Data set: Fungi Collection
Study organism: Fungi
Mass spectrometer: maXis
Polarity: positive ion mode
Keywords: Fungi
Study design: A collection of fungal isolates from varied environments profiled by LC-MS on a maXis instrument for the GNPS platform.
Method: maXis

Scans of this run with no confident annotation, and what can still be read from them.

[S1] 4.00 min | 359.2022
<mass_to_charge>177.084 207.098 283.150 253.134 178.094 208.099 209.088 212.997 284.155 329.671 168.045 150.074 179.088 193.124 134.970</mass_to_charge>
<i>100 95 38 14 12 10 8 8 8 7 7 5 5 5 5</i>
<ann>"" "C7H15N2O5+" "C11H19N6O3+ loss of C3H8O2" "" "" "" "C5H13N4O5+" "" "" "" "C11H6NO+" "" "" "" ""</ann>
Annotation: Ion formula C14H27N6O5+; adduct and structure open. Class: Organonitrogen compounds.
Chance of each structure for C14H28N6O6 [M+H-H2O]+: COCN(CO)c1nc(N(COC)COC)nc(N(COC)COC)n1, p=0.30; not listed, p=0.70

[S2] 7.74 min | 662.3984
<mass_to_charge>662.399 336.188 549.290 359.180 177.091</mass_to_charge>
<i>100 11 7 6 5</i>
<ann>"C33H57N3NaO9+ precursor" "" "" "" "C11H13O2+"</ann>
Annotation: Ion formula probably C33H57N3NaO9+.
Chance of each structure for C33H57N3O9 [M+Na]+: Enniatin B, CC(C)C1OC(=O)C(C(C)C)N(C)C(=O)C(C(C)C)OC(=O)C(C(C)C)N(C)C(=O)C(C(C)C)OC(=O)C(C(C)C)N(C)C1=O, p=0.30; not listed, p=0.70

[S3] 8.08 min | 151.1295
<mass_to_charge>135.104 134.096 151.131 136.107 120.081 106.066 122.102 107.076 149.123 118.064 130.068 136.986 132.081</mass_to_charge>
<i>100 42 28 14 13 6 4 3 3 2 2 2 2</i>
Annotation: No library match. No formula scored well.

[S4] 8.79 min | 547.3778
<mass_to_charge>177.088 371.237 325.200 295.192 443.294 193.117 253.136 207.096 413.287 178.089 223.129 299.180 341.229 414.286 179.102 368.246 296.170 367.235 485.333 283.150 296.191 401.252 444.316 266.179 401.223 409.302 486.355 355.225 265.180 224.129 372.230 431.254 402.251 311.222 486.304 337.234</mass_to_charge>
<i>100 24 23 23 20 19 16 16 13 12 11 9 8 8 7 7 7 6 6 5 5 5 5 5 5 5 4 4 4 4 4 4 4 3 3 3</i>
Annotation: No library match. Formula candidates: C28H55N2O6S+ (score 0.23, explains 100%).

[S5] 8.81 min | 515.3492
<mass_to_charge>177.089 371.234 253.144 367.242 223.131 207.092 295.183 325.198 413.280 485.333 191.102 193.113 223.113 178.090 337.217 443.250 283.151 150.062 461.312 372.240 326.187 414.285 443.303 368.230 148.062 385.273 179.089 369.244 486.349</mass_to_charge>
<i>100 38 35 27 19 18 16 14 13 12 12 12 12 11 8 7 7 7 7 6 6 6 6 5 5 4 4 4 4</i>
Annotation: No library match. Formula candidates: C27H51N2O5S+ (score 0.24, explains 97%).

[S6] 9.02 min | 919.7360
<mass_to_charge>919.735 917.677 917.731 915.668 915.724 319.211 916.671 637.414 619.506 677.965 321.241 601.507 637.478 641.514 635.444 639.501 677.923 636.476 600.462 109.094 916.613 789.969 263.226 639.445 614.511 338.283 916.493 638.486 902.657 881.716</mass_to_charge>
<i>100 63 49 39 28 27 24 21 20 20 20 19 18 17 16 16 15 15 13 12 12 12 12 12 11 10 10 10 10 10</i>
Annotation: Ion formula probably C57H100NaO7+. The call may need more than this one scan.

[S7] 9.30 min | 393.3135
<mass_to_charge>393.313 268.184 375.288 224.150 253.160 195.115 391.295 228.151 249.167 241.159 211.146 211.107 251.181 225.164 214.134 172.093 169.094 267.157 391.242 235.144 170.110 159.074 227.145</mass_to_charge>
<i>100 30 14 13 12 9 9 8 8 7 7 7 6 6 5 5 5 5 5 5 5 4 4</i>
<ann>"C28H41O+ precursor" "" "" "" "C18H21O+" "C15H15+" "" "" "" "C17H21O+" "C16H19+" "" "C19H23+" "C17H21+" "" "" "" "" "" "" "" "" ""</ann>
Annotation: Ion formula probably C28H41O+. The call may need more than this one scan.
Chance of each structure for C28H40O [M+H]+: Ergosta-4,6,8(14),22-tetraen-3-one, CC(C)C(C)C=CC(C)C1CCC2=C3C=CC4=CC(=O)CCC4(C)C3CCC21C, p=0.18; not listed, p=0.82

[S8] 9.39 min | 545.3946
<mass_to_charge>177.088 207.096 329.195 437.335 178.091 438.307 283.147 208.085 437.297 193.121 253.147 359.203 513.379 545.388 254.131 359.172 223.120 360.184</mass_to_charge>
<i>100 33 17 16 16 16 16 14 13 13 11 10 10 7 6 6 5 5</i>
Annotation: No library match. Formula candidates: C32H53N2O5+ (score 0.28, explains 89%).

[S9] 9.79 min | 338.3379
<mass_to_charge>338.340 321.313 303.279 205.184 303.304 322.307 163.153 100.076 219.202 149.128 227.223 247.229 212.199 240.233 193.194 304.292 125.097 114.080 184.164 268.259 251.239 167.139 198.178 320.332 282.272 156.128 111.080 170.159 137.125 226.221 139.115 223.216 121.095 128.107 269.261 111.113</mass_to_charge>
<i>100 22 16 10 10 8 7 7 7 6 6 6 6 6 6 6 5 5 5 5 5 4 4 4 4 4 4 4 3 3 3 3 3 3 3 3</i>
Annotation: Ion formula probably C22H44NO+. A better scan would help confirm this.

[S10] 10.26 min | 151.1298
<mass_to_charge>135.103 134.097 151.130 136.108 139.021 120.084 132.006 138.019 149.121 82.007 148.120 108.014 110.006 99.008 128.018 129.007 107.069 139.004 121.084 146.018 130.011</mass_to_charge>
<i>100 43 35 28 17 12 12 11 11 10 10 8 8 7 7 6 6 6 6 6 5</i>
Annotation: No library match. No formula scored well.

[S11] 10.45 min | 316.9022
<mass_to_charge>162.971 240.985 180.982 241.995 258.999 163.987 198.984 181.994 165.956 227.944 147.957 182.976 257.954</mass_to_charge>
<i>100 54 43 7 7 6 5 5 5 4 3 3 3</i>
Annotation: Likely inorganic or metal-containing ion.

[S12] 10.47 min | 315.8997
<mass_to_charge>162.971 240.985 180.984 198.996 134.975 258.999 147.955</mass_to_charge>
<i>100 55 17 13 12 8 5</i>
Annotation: Likely inorganic or metal-containing ion.

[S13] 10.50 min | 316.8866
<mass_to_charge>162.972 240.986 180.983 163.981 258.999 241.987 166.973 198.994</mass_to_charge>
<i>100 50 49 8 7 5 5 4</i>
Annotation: Likely inorganic or metal-containing ion.

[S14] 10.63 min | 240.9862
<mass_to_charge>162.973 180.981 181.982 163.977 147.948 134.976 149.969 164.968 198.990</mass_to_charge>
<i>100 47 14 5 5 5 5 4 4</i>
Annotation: Likely inorganic or metal-containing ion.

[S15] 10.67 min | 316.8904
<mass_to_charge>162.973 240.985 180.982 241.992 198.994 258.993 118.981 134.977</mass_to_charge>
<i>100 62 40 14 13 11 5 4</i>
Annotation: Likely inorganic or metal-containing ion.
